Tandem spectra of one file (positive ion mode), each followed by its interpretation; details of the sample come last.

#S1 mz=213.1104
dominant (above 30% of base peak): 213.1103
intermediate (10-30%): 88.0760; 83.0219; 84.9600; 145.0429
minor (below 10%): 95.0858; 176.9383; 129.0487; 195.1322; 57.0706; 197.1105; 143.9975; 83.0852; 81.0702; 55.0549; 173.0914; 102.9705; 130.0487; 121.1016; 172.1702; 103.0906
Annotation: The ion is C9H18NaO4+. This ion alone may not settle the call. It comes off at 2.8 min.

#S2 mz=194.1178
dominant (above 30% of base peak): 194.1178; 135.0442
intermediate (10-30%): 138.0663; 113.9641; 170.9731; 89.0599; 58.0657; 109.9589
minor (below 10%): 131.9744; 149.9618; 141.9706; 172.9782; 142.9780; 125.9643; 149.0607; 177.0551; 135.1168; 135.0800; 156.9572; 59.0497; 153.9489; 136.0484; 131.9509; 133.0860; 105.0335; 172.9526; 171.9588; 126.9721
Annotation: The ion is C11H16NO2+. This scan alone may not settle the call. It comes off at 2.8 min.

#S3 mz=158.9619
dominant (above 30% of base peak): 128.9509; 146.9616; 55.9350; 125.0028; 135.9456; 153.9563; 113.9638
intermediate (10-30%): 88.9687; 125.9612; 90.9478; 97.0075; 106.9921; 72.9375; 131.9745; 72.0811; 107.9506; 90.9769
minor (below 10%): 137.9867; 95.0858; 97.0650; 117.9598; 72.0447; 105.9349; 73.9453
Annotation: Reads as inorganic or metal-containing ion. (p = 0.80). It comes off at 2.8 min.

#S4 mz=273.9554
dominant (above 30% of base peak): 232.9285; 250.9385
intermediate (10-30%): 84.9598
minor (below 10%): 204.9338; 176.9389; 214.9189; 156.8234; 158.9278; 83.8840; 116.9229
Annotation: Reads as inorganic or metal-containing ion. (p = 0.80). It comes off at 2.8 min.

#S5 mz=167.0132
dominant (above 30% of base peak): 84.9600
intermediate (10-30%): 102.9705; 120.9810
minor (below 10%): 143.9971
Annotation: Reads as inorganic or metal-containing ion. (p = 0.80). It comes off at 2.8 min.

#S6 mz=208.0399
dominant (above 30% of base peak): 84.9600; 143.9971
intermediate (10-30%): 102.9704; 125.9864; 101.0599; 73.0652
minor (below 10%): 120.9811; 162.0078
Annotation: Probably not a sample metabolite as such: calcium adduct ion, CaC7H10N3O2+. (p = 0.80). It comes off at 2.9 min.

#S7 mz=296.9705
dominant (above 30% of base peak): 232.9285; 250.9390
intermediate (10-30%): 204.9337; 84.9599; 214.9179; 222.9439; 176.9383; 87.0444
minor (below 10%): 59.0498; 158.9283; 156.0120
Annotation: Reads as inorganic or metal-containing ion. (p = 0.80). It comes off at 2.9 min.

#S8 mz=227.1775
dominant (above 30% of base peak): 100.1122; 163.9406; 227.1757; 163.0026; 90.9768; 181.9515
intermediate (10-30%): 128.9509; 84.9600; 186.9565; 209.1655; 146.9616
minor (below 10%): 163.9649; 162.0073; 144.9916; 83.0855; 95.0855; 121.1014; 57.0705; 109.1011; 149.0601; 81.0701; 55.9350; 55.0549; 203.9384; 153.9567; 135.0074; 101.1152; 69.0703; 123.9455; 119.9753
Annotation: Fragments with one fitting formula: 121.1014 C9H13+, 109.1011 C8H13+, 100.1122 C6H14N+, 95.0855 C7H11+, 83.0855 C6H11+, 81.0701 C6H9+, 57.0705 C4H9+, 55.0549 C4H7+. It comes off at 2.9 min.

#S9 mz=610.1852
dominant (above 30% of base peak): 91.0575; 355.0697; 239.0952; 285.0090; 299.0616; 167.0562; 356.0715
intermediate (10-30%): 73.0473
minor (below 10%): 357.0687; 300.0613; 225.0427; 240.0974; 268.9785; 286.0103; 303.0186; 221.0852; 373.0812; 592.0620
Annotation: Reads as siloxane background ion. (p = 0.95). It comes off at 3.0 min.

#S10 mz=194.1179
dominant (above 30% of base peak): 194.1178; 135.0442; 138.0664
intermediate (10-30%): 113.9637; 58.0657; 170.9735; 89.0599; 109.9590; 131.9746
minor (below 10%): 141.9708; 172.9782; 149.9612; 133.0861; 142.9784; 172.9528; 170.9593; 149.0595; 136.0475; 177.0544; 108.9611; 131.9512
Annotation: Ion C11H16NO2+, likely [M+H]+ of C11H15NO2; structure open. It comes off at 3.0 min.

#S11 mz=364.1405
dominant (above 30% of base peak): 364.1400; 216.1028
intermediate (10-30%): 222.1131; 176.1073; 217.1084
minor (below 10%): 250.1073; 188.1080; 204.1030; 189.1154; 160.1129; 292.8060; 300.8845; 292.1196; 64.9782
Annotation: Fragments with one fitting formula: 160.1129 C11H14N+. Formula candidates: C18H22NO7+, score 0.48. It comes off at 3.0 min.

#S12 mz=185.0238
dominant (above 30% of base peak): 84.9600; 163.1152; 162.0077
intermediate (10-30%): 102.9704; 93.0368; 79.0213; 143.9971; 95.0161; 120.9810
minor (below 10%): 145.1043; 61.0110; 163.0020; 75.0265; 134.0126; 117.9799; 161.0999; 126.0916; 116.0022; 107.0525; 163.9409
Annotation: Probably not a sample metabolite as such: calcium adduct ion, CaC5H9N2O3+. This scan alone may not settle the call. (p = 0.91). It comes off at 3.0 min.

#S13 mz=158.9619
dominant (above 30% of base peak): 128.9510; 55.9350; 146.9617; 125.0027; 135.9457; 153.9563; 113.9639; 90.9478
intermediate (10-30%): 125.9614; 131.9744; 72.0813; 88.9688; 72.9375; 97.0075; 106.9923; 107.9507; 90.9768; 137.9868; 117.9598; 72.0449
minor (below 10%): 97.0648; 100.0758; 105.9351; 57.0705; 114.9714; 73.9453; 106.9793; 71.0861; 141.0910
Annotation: Reads as inorganic or metal-containing ion. (p = 0.80). It comes off at 3.0 min.

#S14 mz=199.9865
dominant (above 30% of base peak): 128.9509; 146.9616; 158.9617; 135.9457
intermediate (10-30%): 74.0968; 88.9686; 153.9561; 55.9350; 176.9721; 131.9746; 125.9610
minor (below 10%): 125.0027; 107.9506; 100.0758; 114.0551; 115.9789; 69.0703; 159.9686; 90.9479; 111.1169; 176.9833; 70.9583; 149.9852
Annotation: Reads as inorganic or metal-containing ion. (p = 0.80). It comes off at 3.0 min.

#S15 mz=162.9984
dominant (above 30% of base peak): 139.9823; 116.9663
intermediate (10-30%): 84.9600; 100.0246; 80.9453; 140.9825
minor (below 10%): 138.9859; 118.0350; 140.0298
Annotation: Reads as inorganic or metal-containing ion. (p = 0.80). It comes off at 3.0 min.

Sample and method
Instrument: Q Exactive
Preparation in this study: C18 reversed-phase UHPLC, Thermo Q Exactive, positive mode LC-MS/MS.
Material: standard mix
Run type: standard
Method: C18 RP UHPLC, positive LC-MS/MS, Q Exactive
Title: Kulomo-related molecule 94NPD1
